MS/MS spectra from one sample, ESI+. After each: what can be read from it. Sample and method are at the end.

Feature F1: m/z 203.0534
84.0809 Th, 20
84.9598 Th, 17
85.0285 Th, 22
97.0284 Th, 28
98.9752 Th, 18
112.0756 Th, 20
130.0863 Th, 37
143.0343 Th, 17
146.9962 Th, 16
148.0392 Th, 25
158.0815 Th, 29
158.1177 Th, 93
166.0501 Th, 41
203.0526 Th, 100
Small ions: 85.0285 C4H5O2+. No confident formula. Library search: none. Retention 0.5 min.

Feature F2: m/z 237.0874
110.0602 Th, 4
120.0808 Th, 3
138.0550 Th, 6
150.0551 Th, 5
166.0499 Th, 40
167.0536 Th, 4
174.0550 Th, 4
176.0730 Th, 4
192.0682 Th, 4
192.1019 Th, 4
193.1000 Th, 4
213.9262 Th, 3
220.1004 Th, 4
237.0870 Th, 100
Reads as calcium adduct ion (CaC5H17N4O4+). Confidence 0.54. Retention 0.6 min.

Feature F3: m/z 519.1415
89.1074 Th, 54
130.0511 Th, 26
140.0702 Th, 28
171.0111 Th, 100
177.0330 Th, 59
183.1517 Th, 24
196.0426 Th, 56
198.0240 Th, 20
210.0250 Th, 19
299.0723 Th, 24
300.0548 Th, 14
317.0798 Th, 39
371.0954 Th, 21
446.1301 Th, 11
Likely formula C19H26N4O11S ([M+H]+, ion C19H27N4O11S+). Confidence 0.77. Retention 0.5 min.

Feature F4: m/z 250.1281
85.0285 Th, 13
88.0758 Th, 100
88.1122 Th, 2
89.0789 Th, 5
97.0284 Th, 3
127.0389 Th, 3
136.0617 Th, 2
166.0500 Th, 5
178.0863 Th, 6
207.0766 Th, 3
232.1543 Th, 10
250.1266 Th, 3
Precursor loses C6H10O5 to 88.0758. Formula candidates: C10H20NO6+, score 0.78. Top candidate: [M+H]+ of C10H19NO6. Under C10H20NO6+: fragments: 88.0758 C4H10NO+, 85.0285 C4H5O2+. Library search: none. Retention 0.6 min.

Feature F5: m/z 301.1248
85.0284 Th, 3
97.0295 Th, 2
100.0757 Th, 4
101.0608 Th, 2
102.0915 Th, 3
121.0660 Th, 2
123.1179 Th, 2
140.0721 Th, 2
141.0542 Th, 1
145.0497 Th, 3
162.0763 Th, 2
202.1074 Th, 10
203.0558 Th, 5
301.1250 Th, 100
Small ions: 85.0284 C4H5O2+. No confident formula. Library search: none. Retention 0.6 min.

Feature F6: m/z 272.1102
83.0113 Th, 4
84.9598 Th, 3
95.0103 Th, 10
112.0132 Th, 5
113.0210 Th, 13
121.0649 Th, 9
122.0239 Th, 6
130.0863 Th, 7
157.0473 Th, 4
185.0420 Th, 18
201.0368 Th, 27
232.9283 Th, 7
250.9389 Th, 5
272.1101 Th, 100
Best ion formula, uncertain: C10H19NNaO6+. Another ion of the same compound would help confirm this. Confidence 0.55. Retention 0.6 min.

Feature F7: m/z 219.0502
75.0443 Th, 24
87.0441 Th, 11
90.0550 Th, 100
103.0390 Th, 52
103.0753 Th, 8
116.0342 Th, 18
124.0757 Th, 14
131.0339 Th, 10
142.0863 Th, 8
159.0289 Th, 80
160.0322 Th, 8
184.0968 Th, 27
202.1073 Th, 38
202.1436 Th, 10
Precursor loses C2H4O2 to 159.0289. Best ion formula, uncertain: C8H11O7+. A better scan would help confirm this. Much of the strong signal is not assigned to this ion. Retention 0.6 min.

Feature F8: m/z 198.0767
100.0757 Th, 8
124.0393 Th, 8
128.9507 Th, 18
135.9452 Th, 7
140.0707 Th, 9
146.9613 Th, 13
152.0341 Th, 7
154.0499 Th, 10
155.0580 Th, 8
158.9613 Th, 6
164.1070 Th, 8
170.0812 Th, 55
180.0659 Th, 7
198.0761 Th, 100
Precursor loses H2O to 180.0659, CO to 170.0812, C2H6O to 152.0341. No confident formula. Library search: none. Retention 0.5 min.

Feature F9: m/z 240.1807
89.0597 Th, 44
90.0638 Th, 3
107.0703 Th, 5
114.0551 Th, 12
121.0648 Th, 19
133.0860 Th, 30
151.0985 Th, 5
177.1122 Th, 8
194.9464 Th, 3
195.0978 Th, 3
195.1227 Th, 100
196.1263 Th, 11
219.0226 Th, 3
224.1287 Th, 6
Precursor loses C2H7N to 195.1227. Fragment formulas: 195.1227 C8H19O5+, 89.0597 C4H9O2+. [M+NH4]+ of C10H22O5, probably 3,6,9,12-Tetraoxatetradecan-1-ol, CCOCCOCCOCCOCCO. Likely class: Organooxygen compounds. Confidence 0.71. Retention 0.5 min.
Candidates for C10H22O5 [M+NH4]+, with the chance of each: 3,6,9,12-Tetraoxatetradecan-1-ol, CCOCCOCCOCCOCCO (0.71) | other (0.29)

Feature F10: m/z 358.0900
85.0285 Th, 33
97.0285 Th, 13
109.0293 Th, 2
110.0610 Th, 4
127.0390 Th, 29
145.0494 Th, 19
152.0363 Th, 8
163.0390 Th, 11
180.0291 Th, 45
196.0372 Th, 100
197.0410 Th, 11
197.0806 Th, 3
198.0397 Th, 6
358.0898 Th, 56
Precursor loses C6H10O5 to 196.0372. Small ions: 85.0285 C4H5O2+. Formula candidates: C16H17NNaO7+, score 0.31. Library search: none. Retention 0.6 min.

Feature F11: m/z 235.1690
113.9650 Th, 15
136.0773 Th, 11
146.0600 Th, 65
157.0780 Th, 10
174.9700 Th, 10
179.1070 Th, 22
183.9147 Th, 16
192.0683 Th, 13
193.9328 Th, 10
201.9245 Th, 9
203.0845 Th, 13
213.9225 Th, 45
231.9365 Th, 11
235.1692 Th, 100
Precursor loses C4H8 to 179.1070. Best ion formula, uncertain: C15H23O2+. Much of the strong signal is not assigned to this ion. Retention 0.5 min.

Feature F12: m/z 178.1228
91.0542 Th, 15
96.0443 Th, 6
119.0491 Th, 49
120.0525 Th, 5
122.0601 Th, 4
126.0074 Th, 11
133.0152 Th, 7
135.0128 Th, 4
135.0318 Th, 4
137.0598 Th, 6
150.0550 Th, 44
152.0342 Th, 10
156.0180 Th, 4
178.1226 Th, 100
Precursor loses C3H9N to 119.0491. Assigned ions: 122.0601 C7H8NO+, 119.0491 C8H7O+, 96.0443 C5H6NO+, 91.0542 C7H7+. Best ion formula, uncertain: C11H16NO+. Retention 0.6 min.

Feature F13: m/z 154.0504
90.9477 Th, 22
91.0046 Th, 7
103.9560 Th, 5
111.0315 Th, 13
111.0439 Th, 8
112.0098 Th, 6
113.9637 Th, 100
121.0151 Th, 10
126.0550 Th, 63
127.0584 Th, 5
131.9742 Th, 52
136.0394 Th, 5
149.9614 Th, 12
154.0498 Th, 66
Precursor loses CO to 126.0550. The ion is C7H8NO3+. A better scan would help confirm this. Much of the strong signal is not assigned to this ion. Retention 0.5 min.

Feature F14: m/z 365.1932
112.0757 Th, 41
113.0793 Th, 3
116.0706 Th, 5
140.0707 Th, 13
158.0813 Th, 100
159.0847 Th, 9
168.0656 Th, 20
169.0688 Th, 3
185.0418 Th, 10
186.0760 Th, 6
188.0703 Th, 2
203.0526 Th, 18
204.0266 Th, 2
Best ion formula, uncertain: C15H29N2O8+. A better scan would help confirm this. Confidence 0.75. Retention 0.6 min.

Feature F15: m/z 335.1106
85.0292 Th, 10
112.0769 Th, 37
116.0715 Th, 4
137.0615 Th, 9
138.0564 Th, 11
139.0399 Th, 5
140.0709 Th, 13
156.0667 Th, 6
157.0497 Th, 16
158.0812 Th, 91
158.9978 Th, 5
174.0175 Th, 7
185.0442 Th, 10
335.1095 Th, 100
Small ions: 140.0709 C7H10NO2+, 139.0399 C7H7O3+, 85.0292 C4H5O2+. No confident formula. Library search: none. Retention 0.6 min.

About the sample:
Organism or sample type: Zea mays with Bacillus subtilis
Instrument: Q-Exactive
Study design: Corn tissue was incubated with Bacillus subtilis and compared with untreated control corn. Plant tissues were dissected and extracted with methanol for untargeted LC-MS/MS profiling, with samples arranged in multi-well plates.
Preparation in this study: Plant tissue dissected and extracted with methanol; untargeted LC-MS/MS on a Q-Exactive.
Extract: methanol
Material: corn plant tissue
Treatment: Bacillus subtilis inoculation
Dataset: Corn-Bacillus Interaction V
